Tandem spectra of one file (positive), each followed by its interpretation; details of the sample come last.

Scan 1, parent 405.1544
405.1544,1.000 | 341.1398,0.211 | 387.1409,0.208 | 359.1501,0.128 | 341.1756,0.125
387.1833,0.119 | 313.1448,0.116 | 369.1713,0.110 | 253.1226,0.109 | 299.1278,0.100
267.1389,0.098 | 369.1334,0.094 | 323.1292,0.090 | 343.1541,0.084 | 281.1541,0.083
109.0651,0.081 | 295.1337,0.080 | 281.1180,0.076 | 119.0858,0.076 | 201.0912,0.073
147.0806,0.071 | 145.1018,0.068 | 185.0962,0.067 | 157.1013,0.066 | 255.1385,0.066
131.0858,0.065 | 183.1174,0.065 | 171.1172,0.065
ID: Likely calcium adduct ion: CaC15H29N2O8+. Confidence 0.69. RT 364 s.

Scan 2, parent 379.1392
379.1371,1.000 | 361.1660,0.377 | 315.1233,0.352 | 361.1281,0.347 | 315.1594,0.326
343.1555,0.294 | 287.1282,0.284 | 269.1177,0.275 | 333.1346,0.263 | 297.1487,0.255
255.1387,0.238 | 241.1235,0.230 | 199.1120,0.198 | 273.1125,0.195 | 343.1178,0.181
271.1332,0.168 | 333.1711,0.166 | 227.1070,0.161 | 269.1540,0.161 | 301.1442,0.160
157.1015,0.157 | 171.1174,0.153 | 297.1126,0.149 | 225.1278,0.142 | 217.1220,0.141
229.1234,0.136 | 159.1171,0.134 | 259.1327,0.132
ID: Ion formula C19H23O8+; adduct and structure open. Confidence 0.98. RT 366 s.
Assigned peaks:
- 157.1015: C12H13+
- 159.1171: C12H15+
- 171.1174: C13H15+
- 199.1120: C14H15O+
- 217.1220: C14H17O2+
- 225.1278: C16H17O+
- 227.1070: C15H15O2+
- 229.1234: C15H17O2+
- 241.1235: C16H17O2+
- 255.1387: C17H19O2+
- 259.1327: C16H19O3+
- 269.1177: C17H17O3+
- 271.1332: C17H19O3+
- 273.1125: C16H17O4+
- 287.1282: C17H19O4+ (loss of C2H4O4)
- 297.1126: C18H17O4+ (loss of CH6O4)
- 301.1442: C18H21O4+ (loss of CH2O4)
- 315.1233: C18H19O5+ (loss of CH2O2 + H2O)
- 333.1346: C18H21O6+ (loss of CH2O2)
- 343.1178: C19H19O6+ (loss of 2 H2O)
- 361.1281: C19H21O7+ (loss of H2O)
- 379.1371: C19H23O8+ (precursor)

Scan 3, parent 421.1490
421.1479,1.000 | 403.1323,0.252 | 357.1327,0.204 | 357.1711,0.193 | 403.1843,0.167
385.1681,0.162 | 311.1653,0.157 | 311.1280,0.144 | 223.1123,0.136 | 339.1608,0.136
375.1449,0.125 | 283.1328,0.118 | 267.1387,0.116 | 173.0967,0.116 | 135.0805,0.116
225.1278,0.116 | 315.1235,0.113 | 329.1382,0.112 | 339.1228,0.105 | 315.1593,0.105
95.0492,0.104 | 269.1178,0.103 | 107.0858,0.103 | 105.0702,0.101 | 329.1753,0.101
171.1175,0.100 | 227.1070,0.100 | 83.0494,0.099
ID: Tentative composition C21H25O9+. Confidence 0.82. RT 367 s.
Assigned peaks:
- 83.0494: C5H7O+
- 95.0492: C6H7O+
- 105.0702: C8H9+
- 107.0858: C8H11+
- 135.0805: C9H11O+
- 171.1175: C13H15+
- 173.0967: C12H13O+
- 223.1123: C16H15O+
- 225.1278: C16H17O+
- 227.1070: C15H15O2+
- 267.1387: C18H19O2+
- 269.1178: C17H17O3+
- 283.1328: C18H19O3+
- 311.1280: C19H19O4+
- 315.1235: C18H19O5+
- 315.1593: C19H23O4+
- 329.1382: C19H21O5+ (loss of C2H4O4)
- 339.1228: C20H19O5+ (loss of CH6O4)
- 357.1327: C20H21O6+ (loss of CH2O2 + H2O)
- 375.1449: C20H23O7+ (loss of CH2O2)
- 421.1479: C21H25O9+ (precursor)

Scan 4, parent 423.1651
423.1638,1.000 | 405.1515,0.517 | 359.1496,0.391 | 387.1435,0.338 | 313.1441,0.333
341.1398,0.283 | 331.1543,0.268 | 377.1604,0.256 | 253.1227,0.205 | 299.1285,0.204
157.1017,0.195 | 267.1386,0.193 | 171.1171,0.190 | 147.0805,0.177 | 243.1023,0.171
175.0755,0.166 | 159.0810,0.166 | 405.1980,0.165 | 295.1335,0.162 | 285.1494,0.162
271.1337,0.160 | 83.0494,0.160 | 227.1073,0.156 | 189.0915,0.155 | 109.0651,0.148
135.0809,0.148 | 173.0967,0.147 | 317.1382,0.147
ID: Ion C21H27O9+, likely [M+H]+ of C21H26O9; structure open. Confidence 0.91. RT 369 s.
Assigned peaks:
- 83.0494: C5H7O+
- 109.0651: C7H9O+
- 135.0809: C9H11O+
- 147.0805: C10H11O+
- 157.1017: C12H13+
- 159.0810: C11H11O+
- 171.1171: C13H15+
- 173.0967: C12H13O+
- 175.0755: C11H11O2+
- 189.0915: C12H13O2+
- 227.1073: C15H15O2+
- 243.1023: C15H15O3+
- 253.1227: C17H17O2+
- 267.1386: C18H19O2+
- 271.1337: C17H19O3+
- 285.1494: C18H21O3+
- 295.1335: C19H19O3+
- 299.1285: C18H19O4+
- 313.1441: C19H21O4+
- 317.1382: C18H21O5+
- 331.1543: C19H23O5+ (loss of C2H4O4)
- 341.1398: C20H21O5+ (loss of CH6O4)
- 359.1496: C20H23O6+ (loss of CH2O2 + H2O)
- 377.1604: C20H25O7+ (loss of CH2O2)
- 387.1435: C21H23O7+ (loss of 2 H2O)
- 423.1638: C21H27O9+ (precursor)

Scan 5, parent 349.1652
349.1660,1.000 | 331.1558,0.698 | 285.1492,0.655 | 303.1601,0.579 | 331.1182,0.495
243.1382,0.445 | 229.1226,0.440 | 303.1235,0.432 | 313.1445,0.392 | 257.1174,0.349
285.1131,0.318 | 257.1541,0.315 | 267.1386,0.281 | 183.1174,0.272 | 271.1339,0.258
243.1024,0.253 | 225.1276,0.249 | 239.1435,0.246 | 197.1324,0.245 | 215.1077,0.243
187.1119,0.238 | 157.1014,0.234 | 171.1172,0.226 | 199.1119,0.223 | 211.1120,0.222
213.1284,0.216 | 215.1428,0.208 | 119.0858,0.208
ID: Ion C19H25O6+, likely [M+H]+ of C19H24O6; structure open. Confidence 0.90. RT 370 s.
Assigned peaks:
- 119.0858: C9H11+
- 157.1014: C12H13+
- 171.1172: C13H15+
- 183.1174: C14H15+
- 187.1119: C13H15O+
- 197.1324: C15H17+
- 199.1119: C14H15O+
- 211.1120: C15H15O+
- 213.1284: C15H17O+
- 215.1077: C14H15O2+
- 215.1428: C15H19O+
- 225.1276: C16H17O+
- 229.1226: C15H17O2+
- 239.1435: C17H19O+
- 243.1024: C15H15O3+
- 243.1382: C16H19O2+
- 257.1174: C16H17O3+ (loss of C3H8O3)
- 257.1541: C17H21O2+ (loss of C2H4O4)
- 267.1386: C18H19O2+ (loss of CH6O4)
- 271.1339: C17H19O3+ (loss of C2H6O3)
- 285.1131: C17H17O4+ (loss of C2H8O2)
- 285.1492: C18H21O3+ (loss of CH2O2 + H2O)
- 303.1235: C17H19O5+ (loss of C2H6O)
- 303.1601: C18H23O4+ (loss of CH2O2)
- 313.1445: C19H21O4+ (loss of 2 H2O)
- 349.1660: C19H25O6+ (precursor)

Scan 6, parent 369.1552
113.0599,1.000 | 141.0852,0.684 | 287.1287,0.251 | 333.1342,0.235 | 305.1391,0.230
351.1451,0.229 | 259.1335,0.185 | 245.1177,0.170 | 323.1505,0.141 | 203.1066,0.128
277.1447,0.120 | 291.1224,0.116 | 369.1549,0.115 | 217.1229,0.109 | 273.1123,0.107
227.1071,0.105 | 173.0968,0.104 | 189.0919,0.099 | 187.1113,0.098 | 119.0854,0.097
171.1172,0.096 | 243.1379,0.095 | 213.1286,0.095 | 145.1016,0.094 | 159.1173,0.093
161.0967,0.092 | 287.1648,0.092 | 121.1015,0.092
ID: Tentative composition C18H25O8+. Confidence 0.65. RT 371 s.
Assigned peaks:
- 113.0599: C6H9O2+
- 119.0854: C9H11+
- 121.1015: C9H13+
- 145.1016: C11H13+
- 159.1173: C12H15+
- 161.0967: C11H13O+
- 171.1172: C13H15+
- 173.0968: C12H13O+
- 187.1113: C13H15O+
- 189.0919: C12H13O2+
- 203.1066: C13H15O2+
- 213.1286: C15H17O+
- 217.1229: C14H17O2+
- 227.1071: C15H15O2+
- 243.1379: C16H19O2+
- 245.1177: C15H17O3+
- 259.1335: C16H19O3+
- 273.1123: C16H17O4+ (loss of C2H8O4)
- 277.1447: C16H21O4+ (loss of C2H4O4)
- 287.1287: C17H19O4+ (loss of CH6O4)
- 291.1224: C16H19O5+ (loss of C2H6O3)
- 305.1391: C17H21O5+ (loss of CH2O2 + H2O)
- 323.1505: C17H23O6+ (loss of CH2O2)
- 333.1342: C18H21O6+ (loss of 2 H2O)
- 351.1451: C18H23O7+ (loss of H2O)
- 369.1549: C18H25O8+ (precursor)

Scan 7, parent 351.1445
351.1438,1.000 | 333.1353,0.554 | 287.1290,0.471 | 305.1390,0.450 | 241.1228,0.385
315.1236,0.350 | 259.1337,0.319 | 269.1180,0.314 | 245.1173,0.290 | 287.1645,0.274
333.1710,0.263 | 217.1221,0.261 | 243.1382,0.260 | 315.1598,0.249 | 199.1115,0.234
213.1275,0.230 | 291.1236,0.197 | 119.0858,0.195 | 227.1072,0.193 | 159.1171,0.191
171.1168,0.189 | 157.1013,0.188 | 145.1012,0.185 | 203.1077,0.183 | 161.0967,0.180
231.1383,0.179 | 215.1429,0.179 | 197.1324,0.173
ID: Ion C18H23O7+, likely [M+H]+ of C18H22O7; structure open. Confidence 0.87. RT 371 s.
Assigned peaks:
- 119.0858: C9H11+
- 145.1012: C11H13+
- 157.1013: C12H13+
- 159.1171: C12H15+
- 161.0967: C11H13O+
- 171.1168: C13H15+
- 197.1324: C15H17+
- 199.1115: C14H15O+
- 203.1077: C13H15O2+
- 213.1275: C15H17O+
- 215.1429: C15H19O+
- 217.1221: C14H17O2+
- 227.1072: C15H15O2+
- 231.1383: C15H19O2+
- 241.1228: C16H17O2+
- 243.1382: C16H19O2+
- 245.1173: C15H17O3+
- 259.1337: C16H19O3+ (loss of C2H4O4)
- 269.1180: C17H17O3+ (loss of CH6O4)
- 287.1290: C17H19O4+ (loss of CH2O2 + H2O)
- 291.1236: C16H19O5+ (loss of C2H4O2)
- 305.1390: C17H21O5+ (loss of CH2O2)
- 315.1236: C18H19O5+ (loss of 2 H2O)
- 351.1438: C18H23O7+ (precursor)

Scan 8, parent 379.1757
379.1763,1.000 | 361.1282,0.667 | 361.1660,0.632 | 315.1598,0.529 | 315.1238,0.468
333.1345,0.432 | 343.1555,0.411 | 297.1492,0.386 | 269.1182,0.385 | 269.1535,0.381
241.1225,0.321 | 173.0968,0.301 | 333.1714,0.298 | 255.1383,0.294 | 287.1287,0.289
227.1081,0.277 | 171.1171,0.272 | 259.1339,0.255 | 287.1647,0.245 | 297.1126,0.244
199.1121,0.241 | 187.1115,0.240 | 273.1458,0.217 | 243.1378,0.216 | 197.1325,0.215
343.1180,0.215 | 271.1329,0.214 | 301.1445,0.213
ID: Ion C20H27O7+, likely [M+H]+ of C20H26O7; structure open. Confidence 0.91. RT 371 s.
Assigned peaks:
- 171.1171: C13H15+
- 173.0968: C12H13O+
- 187.1115: C13H15O+
- 197.1325: C15H17+
- 199.1121: C14H15O+
- 241.1225: C16H17O2+
- 243.1378: C16H19O2+
- 255.1383: C17H19O2+
- 259.1339: C16H19O3+
- 269.1182: C17H17O3+
- 269.1535: C18H21O2+
- 271.1329: C17H19O3+
- 287.1287: C17H19O4+ (loss of C3H8O3)
- 287.1647: C18H23O3+ (loss of C2H4O4)
- 297.1126: C18H17O4+ (loss of C2H10O3)
- 297.1492: C19H21O3+ (loss of CH6O4)
- 301.1445: C18H21O4+ (loss of C2H6O3)
- 315.1238: C18H19O5+ (loss of C2H8O2)
- 315.1598: C19H23O4+ (loss of CH2O2 + H2O)
- 333.1345: C18H21O6+ (loss of C2H6O)
- 333.1714: C19H25O5+ (loss of CH2O2)
- 343.1555: C20H23O5+ (loss of 2 H2O)
- 361.1660: C20H25O6+ (loss of H2O)
- 379.1763: C20H27O7+ (precursor)

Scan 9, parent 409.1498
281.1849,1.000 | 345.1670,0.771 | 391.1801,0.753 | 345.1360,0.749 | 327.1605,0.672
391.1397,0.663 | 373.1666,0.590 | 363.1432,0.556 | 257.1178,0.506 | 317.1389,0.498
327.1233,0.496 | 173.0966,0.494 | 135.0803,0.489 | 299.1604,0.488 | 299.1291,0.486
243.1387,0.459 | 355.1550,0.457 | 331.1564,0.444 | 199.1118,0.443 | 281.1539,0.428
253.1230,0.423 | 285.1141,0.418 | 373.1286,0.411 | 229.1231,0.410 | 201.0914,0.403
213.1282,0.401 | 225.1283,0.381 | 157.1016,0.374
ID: Ion formula C20H25O9+; adduct and structure open. Confidence 0.99. RT 373 s.
Assigned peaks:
- 135.0803: C9H11O+
- 157.1016: C12H13+
- 173.0966: C12H13O+
- 199.1118: C14H15O+
- 201.0914: C13H13O2+
- 213.1282: C15H17O+
- 225.1283: C16H17O+
- 229.1231: C15H17O2+
- 243.1387: C16H19O2+
- 253.1230: C17H17O2+
- 257.1178: C16H17O3+
- 299.1291: C18H19O4+
- 317.1389: C18H21O5+ (loss of C2H4O4)
- 327.1233: C19H19O5+ (loss of CH6O4)
- 363.1432: C19H23O7+ (loss of CH2O2)
- 373.1286: C20H21O7+ (loss of 2 H2O)
- 391.1397: C20H23O8+ (loss of H2O)

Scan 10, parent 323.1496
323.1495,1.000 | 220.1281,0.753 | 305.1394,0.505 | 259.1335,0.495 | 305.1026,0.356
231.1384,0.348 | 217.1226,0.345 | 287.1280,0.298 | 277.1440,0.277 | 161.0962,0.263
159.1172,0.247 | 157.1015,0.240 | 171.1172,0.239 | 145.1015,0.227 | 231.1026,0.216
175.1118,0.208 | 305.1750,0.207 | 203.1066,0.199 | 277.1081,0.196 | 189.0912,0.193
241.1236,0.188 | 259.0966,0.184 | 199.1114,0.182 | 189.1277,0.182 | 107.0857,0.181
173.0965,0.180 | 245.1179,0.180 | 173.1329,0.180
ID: Ion C17H23O6+, likely [M+H]+ of C17H22O6; structure open. Confidence 0.89. RT 373 s.
Assigned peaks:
- 107.0857: C8H11+
- 145.1015: C11H13+
- 157.1015: C12H13+
- 159.1172: C12H15+
- 161.0962: C11H13O+
- 171.1172: C13H15+
- 173.0965: C12H13O+
- 173.1329: C13H17+
- 175.1118: C12H15O+
- 189.0912: C12H13O2+
- 189.1277: C13H17O+
- 199.1114: C14H15O+
- 203.1066: C13H15O2+
- 217.1226: C14H17O2+
- 231.1026: C14H15O3+ (loss of C3H8O3)
- 231.1384: C15H19O2+ (loss of C2H4O4)
- 241.1236: C16H17O2+ (loss of CH6O4)
- 245.1179: C15H17O3+ (loss of C2H6O3)
- 259.0966: C15H15O4+ (loss of C2H8O2)
- 259.1335: C16H19O3+ (loss of CH2O2 + H2O)
- 277.1081: C15H17O5+ (loss of C2H6O)
- 277.1440: C16H21O4+ (loss of CH2O2)
- 287.1280: C17H19O4+ (loss of 2 H2O)
- 305.1394: C17H21O5+ (loss of H2O)
- 323.1495: C17H23O6+ (precursor)

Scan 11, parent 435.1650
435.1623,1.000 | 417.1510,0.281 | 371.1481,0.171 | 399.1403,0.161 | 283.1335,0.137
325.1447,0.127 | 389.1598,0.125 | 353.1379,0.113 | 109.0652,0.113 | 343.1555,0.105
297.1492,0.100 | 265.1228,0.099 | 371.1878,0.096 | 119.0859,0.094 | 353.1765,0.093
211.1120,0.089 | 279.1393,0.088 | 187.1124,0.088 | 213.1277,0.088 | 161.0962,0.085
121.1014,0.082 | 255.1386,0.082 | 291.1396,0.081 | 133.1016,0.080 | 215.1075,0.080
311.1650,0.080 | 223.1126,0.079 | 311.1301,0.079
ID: Neutral losses: CH2O2 to 389.1598, CH2O2 + H2O to 371.1481. By mass alone: 133.1016 C10H13+, 121.1014 C9H13+, 119.0859 C9H11+, 109.0652 C7H9O+. No confident formula. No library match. RT 374 s.

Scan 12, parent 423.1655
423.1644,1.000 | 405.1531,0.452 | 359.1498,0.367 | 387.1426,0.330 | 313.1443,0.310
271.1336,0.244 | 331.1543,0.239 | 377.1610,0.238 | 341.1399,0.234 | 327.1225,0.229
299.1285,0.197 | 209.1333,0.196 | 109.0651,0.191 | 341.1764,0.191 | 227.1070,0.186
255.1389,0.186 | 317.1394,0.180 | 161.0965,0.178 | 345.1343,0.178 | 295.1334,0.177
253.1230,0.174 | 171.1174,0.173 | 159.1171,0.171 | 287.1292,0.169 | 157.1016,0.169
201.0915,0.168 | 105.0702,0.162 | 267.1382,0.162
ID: Ion C21H27O9+, likely [M+H]+ of C21H26O9; structure open. Likely class: Prenol lipids. Confidence 0.91. RT 375 s.
Assigned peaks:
- 105.0702: C8H9+
- 109.0651: C7H9O+
- 157.1016: C12H13+
- 159.1171: C12H15+
- 161.0965: C11H13O+
- 171.1174: C13H15+
- 201.0915: C13H13O2+
- 209.1333: C16H17+
- 227.1070: C15H15O2+
- 253.1230: C17H17O2+
- 255.1389: C17H19O2+
- 267.1382: C18H19O2+
- 271.1336: C17H19O3+
- 287.1292: C17H19O4+
- 295.1334: C19H19O3+
- 299.1285: C18H19O4+
- 313.1443: C19H21O4+
- 317.1394: C18H21O5+
- 327.1225: C19H19O5+ (loss of C2H8O4)
- 331.1543: C19H23O5+ (loss of C2H4O4)
- 341.1399: C20H21O5+ (loss of CH6O4)
- 345.1343: C19H21O6+ (loss of C2H6O3)
- 359.1498: C20H23O6+ (loss of CH2O2 + H2O)
- 377.1610: C20H25O7+ (loss of CH2O2)
- 423.1644: C21H27O9+ (precursor)

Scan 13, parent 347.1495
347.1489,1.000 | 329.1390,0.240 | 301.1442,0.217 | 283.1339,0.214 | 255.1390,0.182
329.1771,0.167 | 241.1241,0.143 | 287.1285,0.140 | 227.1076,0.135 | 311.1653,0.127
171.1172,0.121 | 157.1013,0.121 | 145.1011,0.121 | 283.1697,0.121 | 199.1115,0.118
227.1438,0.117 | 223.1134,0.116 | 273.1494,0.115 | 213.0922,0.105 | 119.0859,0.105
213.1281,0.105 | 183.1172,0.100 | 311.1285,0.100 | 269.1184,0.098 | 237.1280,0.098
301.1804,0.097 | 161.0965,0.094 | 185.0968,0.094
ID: Ion C19H23O6+, likely [M+H]+ of C19H22O6; structure open. Confidence 0.77. RT 375 s.
Structure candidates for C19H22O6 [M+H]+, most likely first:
- Gibberellic acid, C=C1CC23CC1(O)CCC2C12C=CC(O)C(C)(C(=O)O1)C2C3C(=O)O: 17%
- Ponalactone A, CC(C)C1OC(=O)C=C2C1=CC1OC(=O)C3(C)C(O)C4OC4C2(C)C13: 6%
- other: 77%
Assigned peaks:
- 119.0859: C9H11+
- 145.1011: C11H13+
- 157.1013: C12H13+
- 161.0965: C11H13O+
- 171.1172: C13H15+
- 183.1172: C14H15+
- 185.0968: C13H13O+
- 199.1115: C14H15O+
- 213.0922: C14H13O2+
- 213.1281: C15H17O+
- 227.1076: C15H15O2+
- 227.1438: C16H19O+
- 237.1280: C17H17O+
- 255.1390: C17H19O2+ (loss of C2H4O4)
- 269.1184: C17H17O3+ (loss of C2H6O3)
- 273.1494: C17H21O3+ (loss of C2H2O3)
- 283.1339: C18H19O3+ (loss of CH2O2 + H2O)
- 287.1285: C17H19O4+ (loss of C2H4O2)
- 301.1442: C18H21O4+ (loss of CH2O2)
- 311.1285: C19H19O4+ (loss of 2 H2O)
- 329.1390: C19H21O5+ (loss of H2O)
- 347.1489: C19H23O6+ (precursor)

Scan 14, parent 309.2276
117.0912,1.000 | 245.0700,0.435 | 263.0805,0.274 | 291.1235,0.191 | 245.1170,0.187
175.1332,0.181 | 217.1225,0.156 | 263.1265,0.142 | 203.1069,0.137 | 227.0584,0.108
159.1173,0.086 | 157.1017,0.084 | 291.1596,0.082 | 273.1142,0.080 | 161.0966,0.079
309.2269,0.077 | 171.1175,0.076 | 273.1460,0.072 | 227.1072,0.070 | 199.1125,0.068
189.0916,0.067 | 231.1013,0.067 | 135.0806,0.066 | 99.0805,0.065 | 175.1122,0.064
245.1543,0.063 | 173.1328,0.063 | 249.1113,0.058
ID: Ion C15H33O6+, likely [M+H]+ of C15H32O6; structure open. RT 378 s.

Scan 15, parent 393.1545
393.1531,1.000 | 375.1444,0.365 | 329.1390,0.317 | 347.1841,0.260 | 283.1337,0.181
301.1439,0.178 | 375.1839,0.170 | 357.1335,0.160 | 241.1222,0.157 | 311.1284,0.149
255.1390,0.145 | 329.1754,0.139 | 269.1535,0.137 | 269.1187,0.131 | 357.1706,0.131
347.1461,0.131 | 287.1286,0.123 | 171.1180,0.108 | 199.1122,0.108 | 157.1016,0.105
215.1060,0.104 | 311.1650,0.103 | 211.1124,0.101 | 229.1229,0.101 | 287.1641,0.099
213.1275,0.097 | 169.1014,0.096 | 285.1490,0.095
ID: Ion C20H25O8+, likely [M+H]+ of C20H24O8; structure open. Confidence 0.85. RT 380 s.
Assigned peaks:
- 157.1016: C12H13+
- 169.1014: C13H13+
- 171.1180: C13H15+
- 199.1122: C14H15O+
- 211.1124: C15H15O+
- 213.1275: C15H17O+
- 215.1060: C14H15O2+
- 229.1229: C15H17O2+
- 241.1222: C16H17O2+
- 255.1390: C17H19O2+
- 269.1535: C18H21O2+
- 283.1337: C18H19O3+
- 285.1490: C18H21O3+
- 287.1286: C17H19O4+
- 287.1641: C18H23O3+
- 301.1439: C18H21O4+ (loss of C2H4O4)
- 311.1284: C19H19O4+ (loss of CH6O4)
- 329.1390: C19H21O5+ (loss of CH2O2 + H2O)
- 357.1335: C20H21O6+ (loss of 2 H2O)
- 375.1444: C20H23O7+ (loss of H2O)
- 393.1531: C20H25O8+ (precursor)

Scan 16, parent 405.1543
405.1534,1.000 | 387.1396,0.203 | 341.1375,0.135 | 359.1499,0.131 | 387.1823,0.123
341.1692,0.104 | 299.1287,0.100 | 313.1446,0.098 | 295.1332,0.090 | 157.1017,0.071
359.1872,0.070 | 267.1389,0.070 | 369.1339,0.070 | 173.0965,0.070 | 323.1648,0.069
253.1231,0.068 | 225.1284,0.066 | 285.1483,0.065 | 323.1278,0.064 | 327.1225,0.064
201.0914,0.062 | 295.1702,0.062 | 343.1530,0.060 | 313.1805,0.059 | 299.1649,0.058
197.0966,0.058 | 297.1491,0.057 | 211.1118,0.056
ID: Tentative composition C21H25O8+. Confidence 0.84. RT 383 s.
Assigned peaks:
- 157.1017: C12H13+
- 173.0965: C12H13O+
- 197.0966: C14H13O+
- 201.0914: C13H13O2+
- 211.1118: C15H15O+
- 225.1284: C16H17O+
- 253.1231: C17H17O2+
- 267.1389: C18H19O2+
- 285.1483: C18H21O3+
- 295.1332: C19H19O3+
- 297.1491: C19H21O3+
- 299.1287: C18H19O4+
- 299.1649: C19H23O3+
- 313.1446: C19H21O4+ (loss of C2H4O4)
- 323.1278: C20H19O4+ (loss of CH6O4)
- 327.1225: C19H19O5+ (loss of C2H6O3)
- 341.1375: C20H21O5+ (loss of CH2O2 + H2O)
- 343.1530: C20H23O5+ (loss of CH2O3)
- 359.1499: C20H23O6+ (loss of CH2O2)
- 369.1339: C21H21O6+ (loss of 2 H2O)
- 405.1534: C21H25O8+ (precursor)

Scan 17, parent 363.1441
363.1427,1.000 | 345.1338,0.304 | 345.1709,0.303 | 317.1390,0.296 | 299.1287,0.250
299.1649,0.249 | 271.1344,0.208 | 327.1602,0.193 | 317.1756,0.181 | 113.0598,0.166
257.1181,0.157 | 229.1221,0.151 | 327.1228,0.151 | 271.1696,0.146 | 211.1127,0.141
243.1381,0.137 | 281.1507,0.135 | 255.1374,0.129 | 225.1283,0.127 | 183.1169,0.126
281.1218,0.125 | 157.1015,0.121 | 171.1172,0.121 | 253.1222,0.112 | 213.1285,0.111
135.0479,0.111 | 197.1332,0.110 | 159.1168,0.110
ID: Ion C19H23O7+, likely [M+H]+ of C19H22O7; structure open. Confidence 0.76. RT 384 s.
Structure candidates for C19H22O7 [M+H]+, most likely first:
- Nagilactone C, CC(C)c1oc(=O)cc2c1C(O)C1OC(=O)C3(C)C(O)C4OC4C2(C)C13: 18%
- CC1C(=O)OC2CC34C5OC(=O)C3(OC3OC(=O)C(C)C34C(C)C5C)C21: 6%
- other: 76%
Assigned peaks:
- 113.0598: C6H9O2+
- 157.1015: C12H13+
- 159.1168: C12H15+
- 171.1172: C13H15+
- 183.1169: C14H15+
- 197.1332: C15H17+
- 211.1127: C15H15O+
- 213.1285: C15H17O+
- 225.1283: C16H17O+
- 229.1221: C15H17O2+
- 243.1381: C16H19O2+
- 253.1222: C17H17O2+
- 255.1374: C17H19O2+
- 257.1181: C16H17O3+
- 299.1287: C18H19O4+ (loss of CH2O2 + H2O)
- 317.1390: C18H21O5+ (loss of CH2O2)
- 327.1228: C19H19O5+ (loss of 2 H2O)
- 345.1338: C19H21O6+ (loss of H2O)
- 363.1427: C19H23O7+ (precursor)

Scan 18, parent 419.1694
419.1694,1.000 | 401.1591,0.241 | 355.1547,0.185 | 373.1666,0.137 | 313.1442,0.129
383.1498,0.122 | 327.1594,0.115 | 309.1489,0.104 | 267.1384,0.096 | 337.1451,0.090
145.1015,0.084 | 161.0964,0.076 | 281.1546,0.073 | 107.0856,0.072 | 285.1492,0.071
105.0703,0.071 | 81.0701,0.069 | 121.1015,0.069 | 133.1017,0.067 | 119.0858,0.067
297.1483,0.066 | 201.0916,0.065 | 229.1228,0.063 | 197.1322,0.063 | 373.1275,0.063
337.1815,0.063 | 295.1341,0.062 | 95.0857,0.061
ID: Tentative composition C22H27O8+. Confidence 0.84. RT 385 s.
Assigned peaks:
- 81.0701: C6H9+
- 95.0857: C7H11+
- 105.0703: C8H9+
- 107.0856: C8H11+
- 119.0858: C9H11+
- 121.1015: C9H13+
- 133.1017: C10H13+
- 145.1015: C11H13+
- 161.0964: C11H13O+
- 197.1322: C15H17+
- 201.0916: C13H13O2+
- 229.1228: C15H17O2+
- 267.1384: C18H19O2+
- 281.1546: C19H21O2+
- 285.1492: C18H21O3+
- 295.1341: C19H19O3+
- 297.1483: C19H21O3+
- 309.1489: C20H21O3+
- 313.1442: C19H21O4+
- 327.1594: C20H23O4+ (loss of C2H4O4)
- 337.1451: C21H21O4+ (loss of CH6O4)
- 355.1547: C21H23O5+ (loss of CH2O2 + H2O)
- 373.1275: C20H21O7+ (loss of C2H6O)
- 383.1498: C22H23O6+ (loss of 2 H2O)
- 401.1591: C22H25O7+ (loss of H2O)
- 419.1694: C22H27O8+ (precursor)

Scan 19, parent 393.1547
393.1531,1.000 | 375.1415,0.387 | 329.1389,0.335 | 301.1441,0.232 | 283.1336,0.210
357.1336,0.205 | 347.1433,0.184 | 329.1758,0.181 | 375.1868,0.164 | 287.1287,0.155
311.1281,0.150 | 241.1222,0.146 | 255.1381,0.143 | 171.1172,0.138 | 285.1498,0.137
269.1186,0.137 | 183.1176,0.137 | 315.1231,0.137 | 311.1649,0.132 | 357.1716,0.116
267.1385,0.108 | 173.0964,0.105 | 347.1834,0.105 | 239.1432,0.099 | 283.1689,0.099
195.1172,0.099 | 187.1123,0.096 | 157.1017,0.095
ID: Ion formula C20H25O8+; adduct and structure open. Confidence 1.00. RT 386 s.
Assigned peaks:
- 157.1017: C12H13+
- 171.1172: C13H15+
- 173.0964: C12H13O+
- 183.1176: C14H15+
- 187.1123: C13H15O+
- 195.1172: C15H15+
- 239.1432: C17H19O+
- 241.1222: C16H17O2+
- 255.1381: C17H19O2+
- 267.1385: C18H19O2+
- 269.1186: C17H17O3+
- 283.1336: C18H19O3+
- 285.1498: C18H21O3+
- 287.1287: C17H19O4+
- 301.1441: C18H21O4+ (loss of C2H4O4)
- 311.1281: C19H19O4+ (loss of CH6O4)
- 315.1231: C18H19O5+ (loss of C2H6O3)
- 329.1389: C19H21O5+ (loss of CH2O2 + H2O)
- 357.1336: C20H21O6+ (loss of 2 H2O)
- 393.1531: C20H25O8+ (precursor)

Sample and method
Source given for the study: environmental samples
MS platform: Q Exactive
Method: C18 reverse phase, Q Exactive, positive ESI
Extract: solid phase extraction (PPL), methanol
Material: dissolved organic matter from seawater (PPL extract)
Title: Lab ETNP 2017 and 2018
Keywords: DOM, marine metabolomes
